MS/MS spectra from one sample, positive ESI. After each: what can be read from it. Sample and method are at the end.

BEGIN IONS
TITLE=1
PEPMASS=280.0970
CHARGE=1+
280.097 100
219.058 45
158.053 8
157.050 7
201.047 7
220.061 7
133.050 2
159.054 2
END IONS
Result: Best ion formula, uncertain: C18H16OP+. What was isolated is the M+1 isotope of that ion. Retention time: 12.4 min.

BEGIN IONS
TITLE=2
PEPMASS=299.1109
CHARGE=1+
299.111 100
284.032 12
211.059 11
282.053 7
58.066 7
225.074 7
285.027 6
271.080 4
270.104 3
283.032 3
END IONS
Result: The ion is C12H20NaO7+. Retention time: 12.3 min.

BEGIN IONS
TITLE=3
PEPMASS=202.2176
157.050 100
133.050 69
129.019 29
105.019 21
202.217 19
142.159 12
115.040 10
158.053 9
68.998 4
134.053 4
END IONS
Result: Best ion formula, uncertain: C12H28NO+. This spectrum alone may not be enough to confirm it. Much of the strong signal is not assigned to this ion. Retention time: 12.6 min.

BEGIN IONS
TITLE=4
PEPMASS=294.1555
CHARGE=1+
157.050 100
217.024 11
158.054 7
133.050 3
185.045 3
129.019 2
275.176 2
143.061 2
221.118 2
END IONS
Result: Likely Triethyl citrate, CCOC(=O)CC(O)(CC(=O)OCC)C(=O)OCC (C12H20O7, [M+NH4]+). Likely class: Carboxylic acids and derivatives. Retention time: 12.9 min.
Candidates for C12H20O7 [M+NH4]+, with the chance of each: Triethyl citrate, CCOC(=O)CC(O)(CC(=O)OCC)C(=O)OCC: 88%; something else: 12%
Annotated peaks: m/z 157.050 C7H9O4+ (C5H15NO3 lost)

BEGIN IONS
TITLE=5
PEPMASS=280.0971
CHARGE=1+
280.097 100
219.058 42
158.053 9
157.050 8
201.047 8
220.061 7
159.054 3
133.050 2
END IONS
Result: Best ion formula, uncertain: C18H16OP+. What was isolated is the M+1 isotope of that ion. Retention time: 12.8 min.

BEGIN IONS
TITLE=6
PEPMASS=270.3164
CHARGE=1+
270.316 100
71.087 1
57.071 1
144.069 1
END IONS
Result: The ion is C18H40N+. A better scan would help confirm this. Retention time: 12.5 min.
Annotated peaks: m/z 270.316 C18H40N+ (precursor); m/z 71.087 C5H11+ (C13H29N lost); m/z 57.071 C4H9+

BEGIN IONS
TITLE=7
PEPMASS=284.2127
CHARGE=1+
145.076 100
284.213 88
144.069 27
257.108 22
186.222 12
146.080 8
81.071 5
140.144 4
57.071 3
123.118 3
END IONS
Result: Candidate ion formulas, none certain: C18H26N3+ 0.90. The first would be C18H25N3 as [M+H]+. If C18H26N3+: main product ions: 145.076 C9H9N2+, 81.071 C6H9+. Retention time: 12.4 min.

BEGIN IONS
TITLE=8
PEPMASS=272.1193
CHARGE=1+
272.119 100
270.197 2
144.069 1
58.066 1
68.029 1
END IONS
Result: The ion is C18H14N3+. A better scan would help confirm this. Retention time: 12.1 min.

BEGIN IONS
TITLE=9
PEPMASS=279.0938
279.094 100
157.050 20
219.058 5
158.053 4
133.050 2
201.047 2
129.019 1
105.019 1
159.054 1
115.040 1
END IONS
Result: Best ion formula, uncertain: C18H16OP+. Retention time: 12.3 min.

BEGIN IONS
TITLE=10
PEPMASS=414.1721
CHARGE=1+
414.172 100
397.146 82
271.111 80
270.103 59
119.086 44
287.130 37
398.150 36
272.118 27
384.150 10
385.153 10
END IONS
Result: Losses from the precursor: NH3 to 397.146. Candidate ion formulas, none certain: C24H26ClN3Na+ 0.63. The first would be C24H26ClN3 as [M+Na]+. If C24H26ClN3Na+: assigned ions: 397.146 C24H23ClN2Na+, 287.130 C15H21ClN2Na+, 272.118 C15H20ClNNa+, 119.086 C9H11+. Retention time: 12.4 min.

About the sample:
Organism: Homo sapiens
Acquired on: Q Exactive
Study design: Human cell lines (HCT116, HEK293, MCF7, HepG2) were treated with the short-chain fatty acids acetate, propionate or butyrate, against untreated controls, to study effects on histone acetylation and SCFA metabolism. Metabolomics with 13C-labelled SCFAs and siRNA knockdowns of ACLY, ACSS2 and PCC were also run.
This injection: material: cultured cells
Dataset: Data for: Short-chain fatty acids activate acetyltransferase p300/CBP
